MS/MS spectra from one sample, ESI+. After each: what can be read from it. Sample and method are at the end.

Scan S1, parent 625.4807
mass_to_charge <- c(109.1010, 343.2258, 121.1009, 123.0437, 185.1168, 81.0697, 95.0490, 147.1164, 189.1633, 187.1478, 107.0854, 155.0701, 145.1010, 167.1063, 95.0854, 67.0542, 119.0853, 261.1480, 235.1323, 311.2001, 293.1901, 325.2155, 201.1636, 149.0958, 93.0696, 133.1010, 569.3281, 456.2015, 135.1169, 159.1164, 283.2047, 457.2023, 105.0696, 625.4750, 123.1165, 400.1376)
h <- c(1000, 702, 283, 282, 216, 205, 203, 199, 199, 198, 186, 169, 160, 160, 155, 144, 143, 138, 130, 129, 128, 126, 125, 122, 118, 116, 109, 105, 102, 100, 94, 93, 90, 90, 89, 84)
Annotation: Ion C40H65O5+, likely [M+H]+ of C40H64O5; structure open. It comes off at 10.7 min.
Fragment ions: 625.4750 = C40H65O5+ precursor | 343.2258 = C22H31O3+ | 325.2155 = C22H29O2+ | 311.2001 = C21H27O2+ | 293.1901 = C21H25O+ | 283.2047 = C20H27O+ | 261.1480 = C16H21O3+ | 235.1323 = C14H19O3+ | 201.1636 = C15H21+ | 189.1633 = C14H21+ | 187.1478 = C14H19+ | 185.1168 = C10H17O3+ | 167.1063 = C10H15O2+ | 159.1164 = C12H15+ | 155.0701 = C8H11O3+ | 149.0958 = C10H13O+ | 147.1164 = C11H15+ | 145.1010 = C11H13+ | 135.1169 = C10H15+ | 133.1010 = C10H13+ | 123.1165 = C9H15+ | 123.0437 = C7H7O2+ | 119.0853 = C9H11+ | 109.1010 = C8H13+ | 107.0854 = C8H11+ | 105.0696 = C8H9+ | 95.0854 = C7H11+ | 95.0490 = C6H7O+ | 93.0696 = C7H9+ | 81.0697 = C6H9+ | 67.0542 = C5H7+

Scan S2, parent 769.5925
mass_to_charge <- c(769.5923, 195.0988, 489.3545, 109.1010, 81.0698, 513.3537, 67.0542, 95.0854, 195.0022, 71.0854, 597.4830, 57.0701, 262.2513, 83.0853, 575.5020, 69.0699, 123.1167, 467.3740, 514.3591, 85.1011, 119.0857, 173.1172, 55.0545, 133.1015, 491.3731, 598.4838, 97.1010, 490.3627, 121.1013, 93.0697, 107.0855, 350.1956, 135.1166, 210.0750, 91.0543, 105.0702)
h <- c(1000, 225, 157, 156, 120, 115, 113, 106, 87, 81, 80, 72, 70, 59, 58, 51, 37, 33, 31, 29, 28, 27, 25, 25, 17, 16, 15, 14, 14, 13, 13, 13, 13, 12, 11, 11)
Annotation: Ion formula probably C46H82NaO7+. It comes off at 10.8 min.
Fragment ions: 769.5923 = C46H82NaO7+ precursor | 597.4830 = C37H66NaO4+ | 575.5020 = C37H67O4+ | 513.3537 = C30H50NaO5+ | 491.3731 = C30H51O5+ | 489.3545 = C28H50NaO5+ | 195.0988 = C9H16NaO3+ | 173.1172 = C9H17O3+ | 135.1166 = C10H15+ | 133.1015 = C10H13+ | 123.1167 = C9H15+ | 119.0857 = C9H11+ | 109.1010 = C8H13+ | 107.0855 = C8H11+ | 105.0702 = C8H9+ | 97.1010 = C7H13+ | 95.0854 = C7H11+ | 93.0697 = C7H9+ | 91.0543 = C7H7+ | 85.1011 = C6H13+ | 83.0853 = C6H11+ | 81.0698 = C6H9+ | 71.0854 = C5H11+ | 69.0699 = C5H9+ | 67.0542 = C5H7+ | 57.0701 = C4H9+ | 55.0545 = C4H7+

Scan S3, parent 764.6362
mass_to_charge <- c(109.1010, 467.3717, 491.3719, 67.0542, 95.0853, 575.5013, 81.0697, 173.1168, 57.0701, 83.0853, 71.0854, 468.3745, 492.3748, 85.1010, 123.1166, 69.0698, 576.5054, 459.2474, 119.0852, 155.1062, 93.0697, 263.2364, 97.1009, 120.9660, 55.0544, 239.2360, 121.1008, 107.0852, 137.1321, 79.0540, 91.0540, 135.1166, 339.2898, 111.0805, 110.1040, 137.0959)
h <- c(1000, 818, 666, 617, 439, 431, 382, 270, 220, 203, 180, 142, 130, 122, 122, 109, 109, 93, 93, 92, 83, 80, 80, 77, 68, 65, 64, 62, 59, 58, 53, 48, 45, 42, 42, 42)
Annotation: Ion formula probably C46H86NO7+. It comes off at 10.8 min.
Fragment ions: 575.5013 = C37H67O4+ | 491.3719 = C30H51O5+ | 467.3717 = C28H51O5+ | 339.2898 = C21H39O3+ | 263.2364 = C18H31O+ | 239.2360 = C16H31O+ | 173.1168 = C9H17O3+ | 155.1062 = C9H15O2+ | 137.1321 = C10H17+ | 137.0959 = C9H13O+ | 135.1166 = C10H15+ | 123.1166 = C9H15+ | 119.0852 = C9H11+ | 111.0805 = C7H11O+ | 109.1010 = C8H13+ | 107.0852 = C8H11+ | 97.1009 = C7H13+ | 95.0853 = C7H11+ | 93.0697 = C7H9+ | 91.0540 = C7H7+ | 85.1010 = C6H13+ | 83.0853 = C6H11+ | 81.0697 = C6H9+ | 79.0540 = C6H7+ | 71.0854 = C5H11+ | 69.0698 = C5H9+ | 67.0542 = C5H7+ | 57.0701 = C4H9+ | 55.0544 = C4H7+

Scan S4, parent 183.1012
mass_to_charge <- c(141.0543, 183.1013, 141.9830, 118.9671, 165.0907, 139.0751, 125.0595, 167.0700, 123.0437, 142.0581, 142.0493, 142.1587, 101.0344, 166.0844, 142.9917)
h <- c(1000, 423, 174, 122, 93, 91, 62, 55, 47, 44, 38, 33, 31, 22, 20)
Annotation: Ion C10H15O3+, likely [M+H]+ of C10H14O3; structure open. It comes off at 10.8 min.
Fragment ions: 183.1013 = C10H15O3+ precursor | 167.0700 = C9H11O3+ (loss of CH4) | 165.0907 = C10H13O2+ (loss of H2O) | 141.0543 = C7H9O3+ (loss of C3H6) | 139.0751 = C8H11O2+ (loss of C2H4O) | 125.0595 = C7H9O2+ (loss of C3H6O) | 123.0437 = C7H7O2+ (loss of C3H8O)

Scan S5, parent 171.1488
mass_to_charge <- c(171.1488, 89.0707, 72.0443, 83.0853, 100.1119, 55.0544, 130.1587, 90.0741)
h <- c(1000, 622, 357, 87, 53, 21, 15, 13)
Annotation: Ion C9H19N2O+, likely [M+H]+ of C9H18N2O; structure open. It comes off at 10.8 min.
Fragment ions: 171.1488 = C9H19N2O+ precursor | 100.1119 = C6H14N+ (loss of C3H5NO) | 89.0707 = C3H9N2O+ (loss of C6H10) | 83.0853 = C6H11+ (loss of C3H8N2O) | 72.0443 = C3H6NO+ (loss of C6H13N)
Chance of each structure for C9H18N2O [M+H]+: 3-Cyclohexyl-1,1-dimethylurea, CN(C)C(=O)NC1CCCCC1 (0.28) | something else (0.72)

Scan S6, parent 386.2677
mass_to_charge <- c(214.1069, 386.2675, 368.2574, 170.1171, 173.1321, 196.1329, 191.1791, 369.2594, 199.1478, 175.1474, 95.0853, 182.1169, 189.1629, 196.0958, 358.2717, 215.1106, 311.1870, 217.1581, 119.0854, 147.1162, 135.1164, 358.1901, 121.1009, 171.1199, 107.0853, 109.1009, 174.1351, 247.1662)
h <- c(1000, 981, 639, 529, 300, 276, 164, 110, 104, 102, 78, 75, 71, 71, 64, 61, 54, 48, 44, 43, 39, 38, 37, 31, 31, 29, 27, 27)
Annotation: Ion C24H36NO3+, likely [M+H]+ of C24H35NO3; structure open. It comes off at 10.8 min.
Fragment ions: 386.2675 = C24H36NO3+ precursor | 368.2574 = C24H34NO2+ (loss of H2O) | 217.1581 = C15H21O+ | 199.1478 = C15H19+ | 196.1329 = C11H18NO2+ | 196.0958 = C10H14NO3+ | 191.1791 = C14H23+ | 189.1629 = C14H21+ | 182.1169 = C10H16NO2+ | 175.1474 = C13H19+ | 173.1321 = C13H17+ | 170.1171 = C9H16NO2+ | 147.1162 = C11H15+ | 119.0854 = C9H11+ | 95.0853 = C7H11+

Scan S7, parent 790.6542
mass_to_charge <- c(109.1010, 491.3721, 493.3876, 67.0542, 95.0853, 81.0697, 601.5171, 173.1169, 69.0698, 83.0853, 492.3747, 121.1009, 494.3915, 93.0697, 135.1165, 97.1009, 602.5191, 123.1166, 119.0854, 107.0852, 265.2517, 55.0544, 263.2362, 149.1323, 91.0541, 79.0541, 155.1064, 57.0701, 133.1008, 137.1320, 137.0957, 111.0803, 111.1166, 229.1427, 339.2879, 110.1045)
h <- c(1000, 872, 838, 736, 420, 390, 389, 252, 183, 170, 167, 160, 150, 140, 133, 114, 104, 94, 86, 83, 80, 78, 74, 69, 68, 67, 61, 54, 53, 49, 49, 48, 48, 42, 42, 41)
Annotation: Ion C48H88NO7+, likely [M+NH4]+ of C48H84O7; structure open. Class: Glycerolipids. It comes off at 10.9 min.
Fragment ions: 601.5171 = C39H69O4+ | 493.3876 = C30H53O5+ | 491.3721 = C30H51O5+ | 339.2879 = C21H39O3+ | 265.2517 = C18H33O+ | 263.2362 = C18H31O+ | 229.1427 = C12H21O4+ | 173.1169 = C9H17O3+ | 155.1064 = C9H15O2+ | 149.1323 = C11H17+ | 137.1320 = C10H17+ | 137.0957 = C9H13O+ | 135.1165 = C10H15+ | 133.1008 = C10H13+ | 123.1166 = C9H15+ | 119.0854 = C9H11+ | 111.1166 = C8H15+ | 111.0803 = C7H11O+ | 109.1010 = C8H13+ | 107.0852 = C8H11+ | 97.1009 = C7H13+ | 95.0853 = C7H11+ | 93.0697 = C7H9+ | 91.0541 = C7H7+ | 83.0853 = C6H11+ | 81.0697 = C6H9+ | 79.0541 = C6H7+ | 69.0698 = C5H9+ | 67.0542 = C5H7+ | 57.0701 = C4H9+ | 55.0544 = C4H7+

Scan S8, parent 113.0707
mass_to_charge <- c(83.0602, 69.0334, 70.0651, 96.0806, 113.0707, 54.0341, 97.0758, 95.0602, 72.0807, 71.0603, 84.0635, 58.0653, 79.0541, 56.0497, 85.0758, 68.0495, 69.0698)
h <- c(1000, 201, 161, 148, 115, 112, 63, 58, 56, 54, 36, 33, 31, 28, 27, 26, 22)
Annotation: Ion C5H9N2O+, likely [M+H]+ of C5H8N2O; structure open. It comes off at 10.9 min.
Fragment ions: 113.0707 = C5H9N2O+ precursor | 95.0602 = C5H7N2+ (loss of H2O) | 83.0602 = C4H7N2+ (loss of CH2O) | 71.0603 = C3H7N2+ (loss of C2H2O) | 70.0651 = C4H8N+ (loss of HNCO) | 69.0334 = C4H5O+ (loss of CH4N2) | 54.0341 = C3H4N+ (loss of C2H5NO)

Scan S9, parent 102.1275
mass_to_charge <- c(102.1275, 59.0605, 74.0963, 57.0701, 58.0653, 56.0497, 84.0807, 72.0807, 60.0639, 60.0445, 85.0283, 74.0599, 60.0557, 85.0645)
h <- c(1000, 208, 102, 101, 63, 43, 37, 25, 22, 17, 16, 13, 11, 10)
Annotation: Composition C6H16N+; not identified further. It comes off at 10.9 min.

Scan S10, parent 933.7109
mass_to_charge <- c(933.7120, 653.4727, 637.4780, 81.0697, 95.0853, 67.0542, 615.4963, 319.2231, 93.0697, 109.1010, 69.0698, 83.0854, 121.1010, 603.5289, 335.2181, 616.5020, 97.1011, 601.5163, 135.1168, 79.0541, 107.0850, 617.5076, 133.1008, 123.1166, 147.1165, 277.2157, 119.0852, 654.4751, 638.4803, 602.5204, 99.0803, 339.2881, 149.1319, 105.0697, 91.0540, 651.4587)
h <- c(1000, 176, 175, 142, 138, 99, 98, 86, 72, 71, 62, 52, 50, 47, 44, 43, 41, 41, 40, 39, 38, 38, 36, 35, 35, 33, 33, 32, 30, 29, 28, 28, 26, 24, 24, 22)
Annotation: Ion formula probably C57H98NaO8+. It comes off at 10.9 min.
Fragment ions: 933.7120 = C57H98NaO8+ precursor | 653.4727 = C39H66NaO6+ | 637.4780 = C39H66NaO5+ | 339.2881 = C21H39O3+ | 335.2181 = C18H32NaO4+ | 319.2231 = C18H32NaO3+ | 277.2157 = C18H29O2+ | 149.1319 = C11H17+ | 147.1165 = C11H15+ | 135.1168 = C10H15+ | 133.1008 = C10H13+ | 123.1166 = C9H15+ | 119.0852 = C9H11+ | 109.1010 = C8H13+ | 107.0850 = C8H11+ | 105.0697 = C8H9+ | 99.0803 = C6H11O+ | 97.1011 = C7H13+ | 95.0853 = C7H11+ | 93.0697 = C7H9+ | 91.0540 = C7H7+ | 83.0854 = C6H11+ | 81.0697 = C6H9+ | 79.0541 = C6H7+ | 69.0698 = C5H9+ | 67.0542 = C5H7+

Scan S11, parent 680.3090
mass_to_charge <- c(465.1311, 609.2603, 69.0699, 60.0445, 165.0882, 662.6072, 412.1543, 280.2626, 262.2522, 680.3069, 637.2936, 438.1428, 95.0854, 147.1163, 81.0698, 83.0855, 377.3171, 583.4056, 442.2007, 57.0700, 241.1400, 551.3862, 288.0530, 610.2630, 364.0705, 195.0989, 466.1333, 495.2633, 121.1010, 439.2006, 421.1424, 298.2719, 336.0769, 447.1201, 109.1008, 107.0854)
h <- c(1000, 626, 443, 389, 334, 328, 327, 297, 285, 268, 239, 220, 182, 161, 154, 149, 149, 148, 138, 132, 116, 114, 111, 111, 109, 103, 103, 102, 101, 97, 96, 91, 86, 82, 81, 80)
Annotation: By mass alone: 147.1163 C11H15+, 109.1008 C8H13+, 107.0854 C8H11+, 95.0854 C7H11+, 83.0855 C6H11+, 81.0698 C6H9+, 69.0699 C5H9+, 60.0445 C2H6NO+, 57.0700 C4H9+. No formula scored well. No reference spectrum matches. It comes off at 10.9 min.

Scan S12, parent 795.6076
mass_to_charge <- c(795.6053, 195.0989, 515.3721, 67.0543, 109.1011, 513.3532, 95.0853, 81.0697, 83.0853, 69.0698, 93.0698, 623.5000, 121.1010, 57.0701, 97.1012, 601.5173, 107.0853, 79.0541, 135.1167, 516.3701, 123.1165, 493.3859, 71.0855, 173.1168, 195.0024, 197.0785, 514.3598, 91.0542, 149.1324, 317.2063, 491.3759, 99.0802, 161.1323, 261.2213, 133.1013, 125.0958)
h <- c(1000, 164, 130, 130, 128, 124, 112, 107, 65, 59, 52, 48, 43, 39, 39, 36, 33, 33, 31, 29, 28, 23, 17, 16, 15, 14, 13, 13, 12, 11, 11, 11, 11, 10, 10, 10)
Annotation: Ion formula probably C48H84NaO7+. It comes off at 10.9 min.
Fragment ions: 795.6053 = C48H84NaO7+ precursor | 623.5000 = C39H68NaO4+ | 515.3721 = C32H51O5+ | 513.3532 = C30H50NaO5+ | 493.3859 = C28H54NaO5+ | 261.2213 = C18H29O+ | 197.0785 = C8H14NaO4+ | 195.0989 = C9H16NaO3+ | 173.1168 = C9H17O3+ | 161.1323 = C12H17+ | 149.1324 = C11H17+ | 135.1167 = C10H15+ | 133.1013 = C10H13+ | 125.0958 = C8H13O+ | 123.1165 = C9H15+ | 109.1011 = C8H13+ | 107.0853 = C8H11+ | 99.0802 = C6H11O+ | 97.1012 = C7H13+ | 95.0853 = C7H11+ | 93.0698 = C7H9+ | 91.0542 = C7H7+ | 83.0853 = C6H11+ | 81.0697 = C6H9+ | 79.0541 = C6H7+ | 71.0855 = C5H11+ | 69.0698 = C5H9+ | 67.0543 = C5H7+ | 57.0701 = C4H9+

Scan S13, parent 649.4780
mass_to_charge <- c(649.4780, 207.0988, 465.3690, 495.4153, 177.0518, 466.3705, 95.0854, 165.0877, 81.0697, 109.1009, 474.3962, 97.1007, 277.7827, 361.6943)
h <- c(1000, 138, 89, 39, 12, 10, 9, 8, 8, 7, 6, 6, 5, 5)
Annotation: Ion formula probably C37H70KO6+. This ion alone may not settle the call. It comes off at 10.9 min.

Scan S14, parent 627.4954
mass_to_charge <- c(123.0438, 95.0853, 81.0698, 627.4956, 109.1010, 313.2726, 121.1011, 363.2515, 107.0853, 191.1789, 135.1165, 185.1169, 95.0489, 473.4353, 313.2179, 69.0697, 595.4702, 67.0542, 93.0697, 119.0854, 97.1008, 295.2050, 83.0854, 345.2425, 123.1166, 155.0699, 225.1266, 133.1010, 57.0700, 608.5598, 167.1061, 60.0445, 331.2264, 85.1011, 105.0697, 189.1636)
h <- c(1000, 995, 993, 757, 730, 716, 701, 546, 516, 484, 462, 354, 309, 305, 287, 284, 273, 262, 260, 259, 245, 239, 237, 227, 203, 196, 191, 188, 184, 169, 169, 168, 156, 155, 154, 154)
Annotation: Ion formula probably C38H68NaO5+. This ion alone may not settle the call. It comes off at 11.0 min.
Fragment ions: 627.4956 = C38H68NaO5+ precursor | 595.4702 = C37H64NaO4+ (loss of CH4O) | 473.4353 = C32H57O2+ | 363.2515 = C22H35O4+ | 345.2425 = C22H33O3+ | 331.2264 = C21H31O3+ | 313.2726 = C19H37O3+ | 295.2050 = C21H27O+ | 225.1266 = C16H17O+ | 191.1789 = C14H23+ | 189.1636 = C14H21+ | 185.1169 = C10H17O3+ | 167.1061 = C10H15O2+ | 155.0699 = C8H11O3+ | 135.1165 = C10H15+ | 133.1010 = C10H13+ | 123.1166 = C9H15+ | 123.0438 = C7H7O2+ | 119.0854 = C9H11+ | 109.1010 = C8H13+ | 107.0853 = C8H11+ | 105.0697 = C8H9+ | 97.1008 = C7H13+ | 95.0853 = C7H11+ | 95.0489 = C6H7O+ | 93.0697 = C7H9+ | 85.1011 = C6H13+ | 83.0854 = C6H11+ | 81.0698 = C6H9+ | 69.0697 = C5H9+ | 67.0542 = C5H7+ | 57.0700 = C4H9+

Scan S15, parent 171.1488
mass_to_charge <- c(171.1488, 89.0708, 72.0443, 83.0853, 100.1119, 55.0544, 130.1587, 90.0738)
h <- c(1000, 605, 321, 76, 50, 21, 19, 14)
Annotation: Ion C9H19N2O+, likely [M+H]+ of C9H18N2O; structure open. It comes off at 11.0 min.
Fragment ions: 171.1488 = C9H19N2O+ precursor | 100.1119 = C6H14N+ (loss of C3H5NO) | 89.0708 = C3H9N2O+ (loss of C6H10) | 83.0853 = C6H11+ (loss of C3H8N2O) | 72.0443 = C3H6NO+ (loss of C6H13N)
Chance of each structure for C9H18N2O [M+H]+: 3-Cyclohexyl-1,1-dimethylurea, CN(C)C(=O)NC1CCCCC1 (0.28) | something else (0.72)

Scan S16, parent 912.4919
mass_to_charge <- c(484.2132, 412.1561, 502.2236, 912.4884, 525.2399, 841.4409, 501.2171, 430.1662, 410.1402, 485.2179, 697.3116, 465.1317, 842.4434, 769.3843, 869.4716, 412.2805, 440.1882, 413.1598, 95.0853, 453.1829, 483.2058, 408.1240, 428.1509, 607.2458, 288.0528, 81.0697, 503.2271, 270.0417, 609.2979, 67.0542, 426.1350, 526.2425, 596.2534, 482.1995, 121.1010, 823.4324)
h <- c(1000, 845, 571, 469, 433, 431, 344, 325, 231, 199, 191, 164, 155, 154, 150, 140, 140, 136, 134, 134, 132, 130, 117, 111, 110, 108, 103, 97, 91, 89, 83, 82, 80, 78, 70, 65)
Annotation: By mass alone: 95.0853 C7H11+, 81.0697 C6H9+, 67.0542 C5H7+. No formula scored well. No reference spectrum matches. It comes off at 11.0 min.

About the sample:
Species: Alternaria
Acquired on: Q Exactive
Material: fungal culture extract
Time: 3 weeks
Method: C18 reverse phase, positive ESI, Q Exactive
Extract: ethyl acetate
Data set: Chemical and Genetic Fungal Diversity
